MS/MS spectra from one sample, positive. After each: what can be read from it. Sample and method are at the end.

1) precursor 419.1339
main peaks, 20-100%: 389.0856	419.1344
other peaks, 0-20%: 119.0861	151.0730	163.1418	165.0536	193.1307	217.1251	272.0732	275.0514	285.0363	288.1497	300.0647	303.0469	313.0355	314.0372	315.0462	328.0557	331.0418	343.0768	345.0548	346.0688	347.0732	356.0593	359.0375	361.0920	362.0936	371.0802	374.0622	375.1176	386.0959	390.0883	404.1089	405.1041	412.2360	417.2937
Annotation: Likely formula C21H22O9 ([M+H]+, ion C21H23O9+). This scan alone may not settle the call. (p = 0.77). tR 6.3 min.

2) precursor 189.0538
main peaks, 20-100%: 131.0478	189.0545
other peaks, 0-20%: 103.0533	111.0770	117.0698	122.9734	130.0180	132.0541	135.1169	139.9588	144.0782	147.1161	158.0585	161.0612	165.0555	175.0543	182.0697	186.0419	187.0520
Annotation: The ion is C11H9O3+. This scan alone may not settle the call. (p = 0.93). tR 6.3 min.
Ranked candidates: 4% benzo[f][1,3]benzodioxol-5-ol, Oc1cccc2cc3c(cc12)OCO3 as [M+H]+; 4% 3-(1,3-benzodioxol-5-yl)-2-methylprop-2-enoic acid, CC(=Cc1ccc2c(c1)OCO2)C(=O)O as [M+H-H2O]+; 4% 4-(1,3-benzodioxol-5-yl)but-3-yn-2-one, CC(=O)C#Cc1ccc2c(c1)OCO2 as [M+H]+; 88% other

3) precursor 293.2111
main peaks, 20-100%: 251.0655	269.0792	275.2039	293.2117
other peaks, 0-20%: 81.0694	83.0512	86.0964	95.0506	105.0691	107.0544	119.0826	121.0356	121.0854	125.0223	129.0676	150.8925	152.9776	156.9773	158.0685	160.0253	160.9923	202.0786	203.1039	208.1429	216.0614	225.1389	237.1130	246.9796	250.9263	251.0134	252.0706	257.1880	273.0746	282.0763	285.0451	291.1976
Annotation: Low-mass fragments fit 121.0854 C5H13O3+, 105.0691 C8H9+, 86.0964 C5H12N+. Commonly read as 86.0964 (leucine or isoleucine immonium), though other structures fit. tR 6.4 min.

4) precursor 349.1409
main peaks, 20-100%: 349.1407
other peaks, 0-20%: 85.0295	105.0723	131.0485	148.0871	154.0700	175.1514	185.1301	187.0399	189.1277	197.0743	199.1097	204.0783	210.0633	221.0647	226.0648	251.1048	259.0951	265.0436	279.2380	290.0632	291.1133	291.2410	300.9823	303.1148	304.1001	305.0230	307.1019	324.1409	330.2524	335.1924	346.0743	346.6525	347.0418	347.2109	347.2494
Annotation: The ion is C20H22NaO4+. Another ion of the same compound would help confirm this. tR 6.4 min.

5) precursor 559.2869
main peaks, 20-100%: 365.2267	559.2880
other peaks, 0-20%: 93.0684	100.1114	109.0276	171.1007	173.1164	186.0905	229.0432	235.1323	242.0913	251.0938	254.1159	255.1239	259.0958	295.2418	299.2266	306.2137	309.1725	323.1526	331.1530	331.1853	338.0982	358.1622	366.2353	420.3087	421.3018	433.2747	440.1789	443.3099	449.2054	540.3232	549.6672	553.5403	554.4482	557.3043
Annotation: Ion formula probably C29H44NaO9+. This scan alone may not settle the call. (p = 0.79). tR 6.4 min.
Ranked candidates for C29H44O9 [M+Na]+: 10% CCC(C)C(=O)OC1CCC2(CO2)C2(COC(C)=O)C(OC(C)=O)CC(C)C(C)(C3CC4CCOC4O3)C12; 7% Ajubractin C, CCC(C)C(=O)OC1CCC2C(C)(C3CC4CCOC4O3)C(C)CC(OC(C)=O)C2(COC(C)=O)C12CO2; 83% other

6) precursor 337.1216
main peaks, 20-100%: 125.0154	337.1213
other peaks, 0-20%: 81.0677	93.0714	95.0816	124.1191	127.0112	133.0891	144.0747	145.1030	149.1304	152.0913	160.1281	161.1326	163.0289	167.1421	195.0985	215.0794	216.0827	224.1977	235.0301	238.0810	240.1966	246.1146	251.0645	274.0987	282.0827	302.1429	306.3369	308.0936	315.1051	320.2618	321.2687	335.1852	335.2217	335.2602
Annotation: The ion is C19H18ClN4+. This scan alone may not settle the call. tR 6.2 min.

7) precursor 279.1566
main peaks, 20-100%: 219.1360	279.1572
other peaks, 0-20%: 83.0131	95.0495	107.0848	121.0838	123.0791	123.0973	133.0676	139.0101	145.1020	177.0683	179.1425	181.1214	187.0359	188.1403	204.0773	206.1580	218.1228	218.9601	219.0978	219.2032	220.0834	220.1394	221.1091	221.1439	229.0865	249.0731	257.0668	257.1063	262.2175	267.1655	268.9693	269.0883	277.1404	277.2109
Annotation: Ion formula probably C14H24NaO4+. (p = 0.71). tR 6.4 min.
Ranked candidates for C14H24O4 [M+Na]+: 6% [4-(2-acetyloxypropan-2-yl)-1-methylcyclohexyl] acetate, CC(=O)OC1(C)CCC(C(C)(C)OC(C)=O)CC1; 4% CCCCCCC(CC1CCC(=O)O1)OC(C)=O (in silico); 90% other

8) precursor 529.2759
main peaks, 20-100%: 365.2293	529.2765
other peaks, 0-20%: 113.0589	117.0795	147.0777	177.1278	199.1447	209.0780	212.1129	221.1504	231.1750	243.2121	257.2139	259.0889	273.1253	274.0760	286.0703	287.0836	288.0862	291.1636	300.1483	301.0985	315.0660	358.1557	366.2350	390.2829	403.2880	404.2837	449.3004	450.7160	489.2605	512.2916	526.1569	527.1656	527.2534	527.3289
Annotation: Ion formula probably C28H42NaO8+. This scan alone may not settle the call. (p = 0.78). tR 6.4 min.
Ranked candidates for C28H42O8 [M+Na]+: 14% C=C1CC2OC3C4C(CC(C)C(OC(=O)CCC)C24)C(C)COC3(C)C(OC(C)=O)CC1OC(C)=O; 6% klyxumollin A, C=C1C(OC(C)=O)C(OC(C)=O)C(C(C)C)C2C1C1CC(C)C(=O)CCC(C)(OC(=O)CCC)C2O1; 80% other

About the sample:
Organism: Citrus sinensis
Mass spectrometer: maXis 4G
Preparation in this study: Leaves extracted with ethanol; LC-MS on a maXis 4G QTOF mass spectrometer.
Extract: ethanol
Material: leaf
Method: maXis 4G LC-MS
Study: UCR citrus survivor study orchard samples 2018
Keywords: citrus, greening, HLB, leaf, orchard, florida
